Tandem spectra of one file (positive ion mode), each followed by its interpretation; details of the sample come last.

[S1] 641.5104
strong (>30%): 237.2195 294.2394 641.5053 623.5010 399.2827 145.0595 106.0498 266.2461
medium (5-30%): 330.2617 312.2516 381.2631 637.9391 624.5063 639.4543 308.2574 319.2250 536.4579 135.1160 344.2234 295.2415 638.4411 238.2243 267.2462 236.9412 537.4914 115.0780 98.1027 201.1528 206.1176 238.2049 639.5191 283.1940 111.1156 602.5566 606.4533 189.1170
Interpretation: Likely formula C36H68N2O7 ([M+H]+, ion C36H69N2O7+). Class: Carboxylic acids and derivatives. Retention time: 768 s.
Chance of each structure for C36H68N2O7 [M+H]+: Topostin D (D640), CCCCCCCCCCCCCC(CC(=O)NCC(=O)NC(CO)C(=O)O)OC(=O)CCCCCCCCCCCC(C)C, p=0.14; CC(C)CCCCCCCCCCCC(=O)OC(CCCCCCCCCCC(C)C)CC(=O)NCC(=O)NC(CO)C(=O)O, p=0.14; NAGlySer 15:0/16:0, CCCCCCCCCCCCCCC(=O)OC(CCCCCCCC)CCCCCCC(=O)NCC(=O)NC(CO)C(=O)O, p=0.04; not listed, p=0.68
Peaks: 106.0498 C3H8NO3+; 111.1156 C8H15+; 135.1160 C10H15+; 145.0595 C5H9N2O3+; 206.1176 C12H16NO2+; 237.2195 C16H29O+; 266.2461 C17H32NO+; 308.2574 C19H34NO2+; 312.2516 C18H34NO3+; 319.2250 C20H31O3+; 330.2617 C18H36NO4+; 381.2631 C22H37O5+; 399.2827 C21H39N2O5+; 641.5053 C36H69N2O7+ (precursor)

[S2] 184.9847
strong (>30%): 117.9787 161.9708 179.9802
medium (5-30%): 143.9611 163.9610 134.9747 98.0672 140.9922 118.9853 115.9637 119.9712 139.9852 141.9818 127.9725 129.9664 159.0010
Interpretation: Likely inorganic or metal-containing ion. Retention time: 771 s.

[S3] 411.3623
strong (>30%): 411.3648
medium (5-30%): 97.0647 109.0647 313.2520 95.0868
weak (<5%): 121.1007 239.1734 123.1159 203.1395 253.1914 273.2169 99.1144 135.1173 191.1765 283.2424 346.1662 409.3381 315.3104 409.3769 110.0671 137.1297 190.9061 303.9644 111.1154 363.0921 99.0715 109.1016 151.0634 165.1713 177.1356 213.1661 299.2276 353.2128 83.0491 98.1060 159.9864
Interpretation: By mass alone: 123.1159 C9H15+, 121.1007 C9H13+, 111.1154 C8H15+, 109.1016 C8H13+, 109.0647 C7H9O+, 97.0647 C6H9O+, 83.0491 C5H7O+. Ranked ion formulas (unconfirmed): C29H47O+ 0.45. Retention time: 773 s.

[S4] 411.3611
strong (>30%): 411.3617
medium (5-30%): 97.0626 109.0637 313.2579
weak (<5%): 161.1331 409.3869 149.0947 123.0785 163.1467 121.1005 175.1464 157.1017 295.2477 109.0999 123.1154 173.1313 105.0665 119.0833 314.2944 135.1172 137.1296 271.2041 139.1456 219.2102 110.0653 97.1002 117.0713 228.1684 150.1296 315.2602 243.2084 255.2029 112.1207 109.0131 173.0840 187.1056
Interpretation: Ion formula probably C29H47O+. Retention time: 774 s.

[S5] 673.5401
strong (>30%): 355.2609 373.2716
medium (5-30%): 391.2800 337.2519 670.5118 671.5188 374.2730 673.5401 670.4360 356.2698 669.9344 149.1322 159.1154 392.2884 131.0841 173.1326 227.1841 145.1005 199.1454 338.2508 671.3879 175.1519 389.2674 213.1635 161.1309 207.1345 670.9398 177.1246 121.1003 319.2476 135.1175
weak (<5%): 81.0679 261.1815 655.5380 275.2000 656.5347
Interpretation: [M+H]+ of C42H72O6; a weak lead is CCCCCCCCC=CCCCCCCCC(=O)OC1CCC2(C)C(C1)CC(O)C1C2CC(O)C2(C)C(C(C)CCC(=O)O)CCC12 or something close to it. Class: Steroids and steroid derivatives. Retention time: 774 s.
Peaks: 121.1003 C9H13+; 131.0841 C10H11+; 145.1005 C11H13+; 149.1322 C11H17+; 159.1154 C12H15+; 161.1309 C12H17+; 173.1326 C13H17+; 213.1635 C16H21+; 275.2000 C18H27O2+; 319.2476 C17H35O5+; 337.2519 C24H33O+; 355.2609 C24H35O2+; 356.2698 C24H36O2+•; 373.2716 C24H37O3+; 389.2674 C24H37O4+; 391.2800 C24H39O4+; 673.5401 C42H73O6+ (precursor)

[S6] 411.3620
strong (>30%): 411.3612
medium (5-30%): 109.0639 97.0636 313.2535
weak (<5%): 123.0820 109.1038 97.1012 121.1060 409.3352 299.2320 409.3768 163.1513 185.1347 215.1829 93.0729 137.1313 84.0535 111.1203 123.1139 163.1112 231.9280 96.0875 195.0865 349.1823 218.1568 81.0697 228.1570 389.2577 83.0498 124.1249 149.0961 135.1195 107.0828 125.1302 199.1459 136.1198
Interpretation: Ion formula probably C29H47O+. This scan alone may not settle the call. Retention time: 775 s.

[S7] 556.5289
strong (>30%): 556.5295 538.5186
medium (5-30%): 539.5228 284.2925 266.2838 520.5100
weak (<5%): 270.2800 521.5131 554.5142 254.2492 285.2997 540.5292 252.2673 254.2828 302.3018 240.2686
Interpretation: Likely the lipid Cer 34:0;O3 (C34H69NO4, [M+H]+). Retention time: 776 s.
Peaks: 240.2686 C16H34N+; 252.2673 C17H34N+; 254.2828 C17H36N+; 266.2838 C18H36N+; 284.2925 C18H38NO+; 538.5186 C34H68NO3+; 556.5295 C34H70NO4+ (precursor)

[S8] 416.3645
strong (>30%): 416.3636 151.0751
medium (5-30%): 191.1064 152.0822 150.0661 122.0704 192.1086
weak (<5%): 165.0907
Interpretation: By mass alone: 122.0704 C6H8N3+. Ranked ion formulas (unconfirmed): C24H51NO2P+ 0.10. Retention time: 781 s.

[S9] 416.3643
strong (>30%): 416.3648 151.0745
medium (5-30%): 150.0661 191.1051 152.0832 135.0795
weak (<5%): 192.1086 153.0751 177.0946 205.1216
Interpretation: Ranked ion formulas (unconfirmed): C24H51NO2P+ 0.12. Retention time: 782 s.

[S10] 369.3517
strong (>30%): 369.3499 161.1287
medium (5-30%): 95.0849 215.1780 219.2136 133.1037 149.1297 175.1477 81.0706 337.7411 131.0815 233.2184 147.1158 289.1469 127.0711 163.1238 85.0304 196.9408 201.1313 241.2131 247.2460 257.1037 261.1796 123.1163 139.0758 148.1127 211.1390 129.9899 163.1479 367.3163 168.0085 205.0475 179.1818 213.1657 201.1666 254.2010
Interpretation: The ion is C27H45+. This scan alone may not settle the call. Retention time: 786 s.

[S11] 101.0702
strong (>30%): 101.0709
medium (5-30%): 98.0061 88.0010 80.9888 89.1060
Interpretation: Ion formula probably C4H9N2O+. Retention time: 787 s.

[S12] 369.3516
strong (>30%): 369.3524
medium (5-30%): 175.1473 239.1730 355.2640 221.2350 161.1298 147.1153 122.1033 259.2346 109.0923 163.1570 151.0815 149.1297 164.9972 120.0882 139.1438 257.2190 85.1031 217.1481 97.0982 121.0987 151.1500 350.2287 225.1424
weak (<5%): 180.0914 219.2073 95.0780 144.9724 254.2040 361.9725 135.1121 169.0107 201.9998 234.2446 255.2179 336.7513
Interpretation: By mass alone: 147.1153 C11H15+, 135.1121 C5H15N2O2+. Retention time: 788 s.

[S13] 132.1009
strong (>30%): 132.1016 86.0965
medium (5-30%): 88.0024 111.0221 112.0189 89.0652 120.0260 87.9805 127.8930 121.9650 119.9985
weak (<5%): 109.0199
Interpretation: The ion is C6H14NO2+. This scan alone may not settle the call. Retention time: 788 s.

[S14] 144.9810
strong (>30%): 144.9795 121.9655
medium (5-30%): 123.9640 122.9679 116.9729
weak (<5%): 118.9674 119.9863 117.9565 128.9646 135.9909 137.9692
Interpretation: Likely inorganic or metal-containing ion. Retention time: 789 s.

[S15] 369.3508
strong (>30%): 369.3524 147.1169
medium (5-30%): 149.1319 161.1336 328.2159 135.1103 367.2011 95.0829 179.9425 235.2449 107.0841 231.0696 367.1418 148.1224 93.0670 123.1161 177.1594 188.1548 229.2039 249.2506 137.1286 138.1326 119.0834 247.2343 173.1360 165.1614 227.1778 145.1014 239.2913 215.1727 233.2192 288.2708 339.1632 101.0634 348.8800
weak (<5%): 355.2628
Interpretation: By mass alone: 149.1319 C11H17+, 147.1169 C11H15+, 145.1014 C11H13+, 123.1161 C9H15+, 107.0841 C8H11+. Retention time: 789 s.

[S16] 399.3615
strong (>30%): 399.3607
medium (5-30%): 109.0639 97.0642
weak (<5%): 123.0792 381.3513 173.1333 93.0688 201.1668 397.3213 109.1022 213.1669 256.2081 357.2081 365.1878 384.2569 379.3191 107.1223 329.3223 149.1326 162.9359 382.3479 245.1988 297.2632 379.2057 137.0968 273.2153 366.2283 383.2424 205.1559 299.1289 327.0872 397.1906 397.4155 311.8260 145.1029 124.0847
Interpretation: Likely formula C28H46O ([M+H]+, ion C28H47O+). Retention time: 790 s.

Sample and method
Organism or sample type: Mus musculus
Instrument: maXis
Sample metadata: material: feces; treatment: Streptococcus with saline
Study: CalTech murine model autism study
